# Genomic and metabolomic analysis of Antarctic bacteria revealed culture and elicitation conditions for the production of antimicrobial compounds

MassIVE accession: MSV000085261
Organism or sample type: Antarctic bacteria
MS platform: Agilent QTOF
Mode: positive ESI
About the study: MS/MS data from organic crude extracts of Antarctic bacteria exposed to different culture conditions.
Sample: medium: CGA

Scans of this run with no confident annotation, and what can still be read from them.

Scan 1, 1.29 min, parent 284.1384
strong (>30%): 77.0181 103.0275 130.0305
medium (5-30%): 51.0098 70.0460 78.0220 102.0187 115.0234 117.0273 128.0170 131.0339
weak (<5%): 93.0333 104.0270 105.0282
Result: The ion is C16H18N3O2+. This scan alone may not settle the call. Some main peaks are unassigned, so the spectrum may be mixed.

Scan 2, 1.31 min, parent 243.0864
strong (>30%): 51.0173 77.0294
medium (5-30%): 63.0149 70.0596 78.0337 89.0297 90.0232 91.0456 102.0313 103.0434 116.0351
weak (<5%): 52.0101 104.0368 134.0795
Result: The ion is C12H11N4O2+. This scan alone may not settle the call. Some main peaks are unassigned, so the spectrum may be mixed.

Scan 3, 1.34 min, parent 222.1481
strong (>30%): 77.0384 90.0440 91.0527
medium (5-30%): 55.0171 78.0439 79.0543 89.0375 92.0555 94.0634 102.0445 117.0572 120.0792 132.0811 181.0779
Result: Ion formula probably C13H20NO2+. Estimated probability 0.72.

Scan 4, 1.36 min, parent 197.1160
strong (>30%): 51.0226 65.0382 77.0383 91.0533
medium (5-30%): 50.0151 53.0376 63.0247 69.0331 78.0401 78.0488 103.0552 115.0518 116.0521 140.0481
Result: Fragment formulas: 91.0533 C7H7+, 77.0383 C6H5+, 69.0331 C4H5O+, 65.0382 C5H5+, 53.0376 C4H5+, 51.0226 C4H3+. Likely formula C11H16O3 ([M+H]+, ion C11H17O3+). Estimated probability 0.84.

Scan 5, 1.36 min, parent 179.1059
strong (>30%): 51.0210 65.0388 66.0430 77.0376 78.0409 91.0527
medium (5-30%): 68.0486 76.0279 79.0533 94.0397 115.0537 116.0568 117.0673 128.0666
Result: Likely formula C11H14O2 ([M+H]+, ion C11H15O2+). This scan alone may not settle the call. Estimated probability 0.86.
Possible structures for C11H14O2 [M+H]+ (probability): Isopropyl phenylacetate, CC(C)OC(=O)Cc1ccccc1, p=0.17 | Propyl phenylacetate, CCCOC(=O)Cc1ccccc1, p=0.04 | Benzyl isobutyrate, CC(C)C(=O)OCc1ccccc1, p=0.03 | not listed, p=0.76

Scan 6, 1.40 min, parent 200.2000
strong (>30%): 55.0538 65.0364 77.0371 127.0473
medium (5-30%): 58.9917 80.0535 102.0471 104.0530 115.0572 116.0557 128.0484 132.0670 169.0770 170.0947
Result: Ion formula probably C12H26NO+. Some main peaks are unassigned, so the spectrum may be mixed.

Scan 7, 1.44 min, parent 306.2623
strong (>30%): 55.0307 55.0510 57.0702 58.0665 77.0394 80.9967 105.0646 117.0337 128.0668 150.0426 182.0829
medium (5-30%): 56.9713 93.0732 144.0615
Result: Ion formula probably C16H36NO4+. This scan alone may not settle the call. Some main peaks are unassigned, so the spectrum may be mixed.

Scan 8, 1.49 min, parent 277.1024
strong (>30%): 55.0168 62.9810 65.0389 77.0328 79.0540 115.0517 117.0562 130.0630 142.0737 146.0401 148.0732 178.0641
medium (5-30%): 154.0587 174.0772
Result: Precursor loses C6H10O5 to 115.0517. Small ions: 65.0389 C5H5+, 55.0168 C3H3O+.

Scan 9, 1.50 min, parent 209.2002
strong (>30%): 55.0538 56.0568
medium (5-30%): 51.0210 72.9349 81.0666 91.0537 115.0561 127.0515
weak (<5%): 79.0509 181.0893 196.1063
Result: The ion is C13H25N2+. This scan alone may not settle the call. Estimated probability 0.97.

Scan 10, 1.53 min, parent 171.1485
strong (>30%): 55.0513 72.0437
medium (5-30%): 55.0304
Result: Fragments: 72.0437 C3H6NO+, 55.0304 C2H3N2+. Likely formula C9H18N2O ([M+H]+, ion C9H19N2O+). Class: Organic carbonic acids and derivatives. Estimated probability 0.91.
Possible structures for C9H18N2O [M+H]+ (probability): 3-Cyclohexyl-1,1-dimethylurea, CN(C)C(=O)NC1CCCCC1, p=0.30 | not listed, p=0.70

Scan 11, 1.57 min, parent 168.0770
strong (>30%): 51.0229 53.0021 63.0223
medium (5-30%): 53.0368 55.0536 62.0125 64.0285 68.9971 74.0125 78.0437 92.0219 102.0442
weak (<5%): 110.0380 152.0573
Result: Ion formula probably C7H10N3O2+. This scan alone may not settle the call. Estimated probability 0.78.
Possible structures for C7H9N3O2 [M+H]+ (probability): (4-methyl-3-nitrophenyl)hydrazine, Cc1ccc(NN)cc1[N+](=O)[O-], p=0.04 | N-amino-N-benzylnitramide, NN(Cc1ccccc1)[N+](=O)[O-], p=0.03 | prop-2-ynyl 2-azidobutanoate, C#CCOC(=O)C(CC)N=[N+]=[N-], p=0.03 | not listed, p=0.90

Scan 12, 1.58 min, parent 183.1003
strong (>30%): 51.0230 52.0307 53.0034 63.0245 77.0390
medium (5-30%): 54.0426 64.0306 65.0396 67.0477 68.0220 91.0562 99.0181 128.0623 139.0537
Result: Fragments: 77.0390 C6H5+, 65.0396 C5H5+, 53.0034 C3HO+, 51.0230 C4H3+. Ion formula probably C10H15O3+. Some main peaks are unassigned, so the spectrum may be mixed.

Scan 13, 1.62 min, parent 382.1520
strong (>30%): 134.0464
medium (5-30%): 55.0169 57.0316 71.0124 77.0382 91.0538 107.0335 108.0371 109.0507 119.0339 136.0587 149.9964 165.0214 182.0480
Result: Tentatively CSc1nc(NCC=C(C)C)c2ncn(C3OC(CO)C(O)C3O)c2n1 (C16H23N5O4S, [M+H]+). Estimated probability 0.59.
Possible structures for C16H23N5O4S [M+H]+ (probability): CSc1nc(NCC=C(C)C)c2ncn(C3OC(CO)C(O)C3O)c2n1, p=0.59 | not listed, p=0.41

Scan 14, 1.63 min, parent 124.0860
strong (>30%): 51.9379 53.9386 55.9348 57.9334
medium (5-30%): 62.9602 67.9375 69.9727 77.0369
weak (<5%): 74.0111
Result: Likely inorganic or metal-containing ion. Estimated probability 0.80.

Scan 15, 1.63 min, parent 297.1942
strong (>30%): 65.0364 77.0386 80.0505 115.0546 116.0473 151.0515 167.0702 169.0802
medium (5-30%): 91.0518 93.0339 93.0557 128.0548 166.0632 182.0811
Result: Ion formula probably C19H25N2O+. This scan alone may not settle the call. Some main peaks are unassigned, so the spectrum may be mixed.

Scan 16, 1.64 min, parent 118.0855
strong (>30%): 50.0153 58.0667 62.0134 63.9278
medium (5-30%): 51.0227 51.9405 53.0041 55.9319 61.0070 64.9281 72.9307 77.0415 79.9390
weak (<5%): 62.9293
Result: The ion is C5H12NO2+. This scan alone may not settle the call. Some main peaks are unassigned, so the spectrum may be mixed.

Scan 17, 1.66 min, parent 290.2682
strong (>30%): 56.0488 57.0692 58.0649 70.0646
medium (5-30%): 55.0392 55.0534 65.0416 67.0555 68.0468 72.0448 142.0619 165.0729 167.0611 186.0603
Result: [M+H]+ of C16H35NO3; a weak lead is 2-[decyl-[2-(2-hydroxyethoxy)ethyl]amino]ethanol, CCCCCCCCCCN(CCO)CCOCCO or something close to it. Estimated probability 0.50.
Possible structures for C16H35NO3 [M+H]+ (probability): 2-[decyl-[2-(2-hydroxyethoxy)ethyl]amino]ethanol, CCCCCCCCCCN(CCO)CCOCCO, p=0.43 | 2-[2-decoxyethyl(2-hydroxyethyl)amino]ethanol, CCCCCCCCCCOCCN(CCO)CCO, p=0.30 | not listed, p=0.27

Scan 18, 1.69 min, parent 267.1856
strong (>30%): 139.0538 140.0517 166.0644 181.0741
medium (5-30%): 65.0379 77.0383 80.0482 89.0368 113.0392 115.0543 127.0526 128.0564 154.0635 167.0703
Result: Probably not a sample metabolite as such: calcium adduct ion, CaC14H29NO+. Estimated probability 0.55.

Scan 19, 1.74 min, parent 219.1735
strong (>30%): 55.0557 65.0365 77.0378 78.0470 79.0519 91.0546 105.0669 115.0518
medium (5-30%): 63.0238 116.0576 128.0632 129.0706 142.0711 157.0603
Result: The ion is C15H23O+. This scan alone may not settle the call. Some main peaks are unassigned, so the spectrum may be mixed.

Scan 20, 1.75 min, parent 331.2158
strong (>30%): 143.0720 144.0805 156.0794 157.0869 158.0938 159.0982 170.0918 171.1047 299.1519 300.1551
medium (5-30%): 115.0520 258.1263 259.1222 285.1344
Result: Assigned ions: 258.1263 C19H16N+, 156.0794 C11H10N+, 144.0805 C10H10N+. Ion formula probably C23H27N2+. Some main peaks are unassigned, so the spectrum may be mixed.

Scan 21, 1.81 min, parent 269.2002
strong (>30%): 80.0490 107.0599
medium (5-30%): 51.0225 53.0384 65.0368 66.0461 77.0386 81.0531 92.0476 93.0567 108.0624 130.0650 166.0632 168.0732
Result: Peaks explained: 107.0599 C6H7N2+, 80.0490 C5H6N+, 65.0368 C5H5+, 53.0384 C4H5+. [M+H]+ of C18H24N2, probably 6PPD, CC(C)CC(C)Nc1ccc(Nc2ccccc2)cc1. Estimated probability 0.88.
Possible structures for C18H24N2 [M+H]+ (probability): 6PPD, CC(C)CC(C)Nc1ccc(Nc2ccccc2)cc1, p=0.88 | 4-N-hexan-2-yl-1-N-phenylbenzene-1,4-diamine, CCCCC(C)Nc1ccc(Nc2ccccc2)cc1, p=0.04 | not listed, p=0.08

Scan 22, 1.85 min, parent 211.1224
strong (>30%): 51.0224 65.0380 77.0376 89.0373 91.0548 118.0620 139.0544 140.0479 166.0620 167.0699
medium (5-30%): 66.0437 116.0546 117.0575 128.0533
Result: Fragment formulas: 139.0544 C11H7+, 91.0548 C7H7+, 89.0373 C7H5+, 77.0376 C6H5+, 65.0380 C5H5+, 51.0224 C4H3+. Likely formula C14H14N2 ([M+H]+, ion C14H15N2+). Estimated probability 0.87.
Possible structures for C14H14N2 [M+H]+ (probability): N,N-diphenylaziridin-1-amine, c1ccc(N(c2ccccc2)N2CC2)cc1, p=0.07 | 2-ethenyl-1,1-diphenylhydrazine, C=CNN(c1ccccc1)c1ccccc1, p=0.05 | not listed, p=0.88

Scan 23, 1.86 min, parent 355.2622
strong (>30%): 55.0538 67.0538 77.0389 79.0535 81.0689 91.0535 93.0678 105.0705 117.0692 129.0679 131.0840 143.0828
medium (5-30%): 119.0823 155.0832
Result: Small ions: 77.0389 C6H5+, 55.0538 C4H7+.

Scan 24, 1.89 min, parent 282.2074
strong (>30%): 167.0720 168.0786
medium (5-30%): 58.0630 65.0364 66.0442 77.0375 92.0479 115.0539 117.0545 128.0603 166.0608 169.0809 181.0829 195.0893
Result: Likely siloxane background ion. This scan alone may not settle the call. Estimated probability 0.93.

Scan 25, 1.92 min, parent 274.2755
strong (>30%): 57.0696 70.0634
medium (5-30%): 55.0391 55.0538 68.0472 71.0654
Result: Fragments: 70.0634 C4H8N+, 57.0696 C4H9+, 55.0538 C4H7+. [M+H]+ of C16H35NO2; probably Lauryldiethanolamine, CCCCCCCCCCCCN(CCO)CCO or a near isomer. Estimated probability 0.83.
Possible structures for C16H35NO2 [M+H]+ (probability): Lauryldiethanolamine, CCCCCCCCCCCCN(CCO)CCO, p=0.83 | not listed, p=0.17

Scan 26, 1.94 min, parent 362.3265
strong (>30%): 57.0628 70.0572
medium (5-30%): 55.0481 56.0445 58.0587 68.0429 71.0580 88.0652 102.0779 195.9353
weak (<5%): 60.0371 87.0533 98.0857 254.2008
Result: Ion formula probably C20H44NO4+. This scan alone may not settle the call. Some main peaks are unassigned, so the spectrum may be mixed.

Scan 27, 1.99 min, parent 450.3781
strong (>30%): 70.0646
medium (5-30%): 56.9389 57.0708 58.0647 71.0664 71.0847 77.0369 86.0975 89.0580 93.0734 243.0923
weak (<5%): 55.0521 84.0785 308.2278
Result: Ion formula probably C24H52NO6+. Estimated probability 0.58.
Possible structures for C24H51NO6 [M+H]+ (probability): CCCCCCCCCCCCN(CCOCCOCCO)CCOCCOCCO, p=0.20 | CCCCOCCOCCN(CCOCCOCCCC)CCOCCOCCCC, p=0.10 | not listed, p=0.70

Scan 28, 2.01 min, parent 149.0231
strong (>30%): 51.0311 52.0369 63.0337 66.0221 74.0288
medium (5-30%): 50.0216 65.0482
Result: Ion formula probably C8H5O3+. This scan alone may not settle the call. Some main peaks are unassigned, so the spectrum may be mixed.

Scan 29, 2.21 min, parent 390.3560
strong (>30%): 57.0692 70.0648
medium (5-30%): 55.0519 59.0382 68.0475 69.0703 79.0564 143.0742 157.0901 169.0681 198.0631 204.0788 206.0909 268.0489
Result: Small ions: 70.0648 C4H8N+, 69.0703 C5H9+, 57.0692 C4H9+. Candidate ion formulas, none certain: C22H48NO4+, score 0.34.
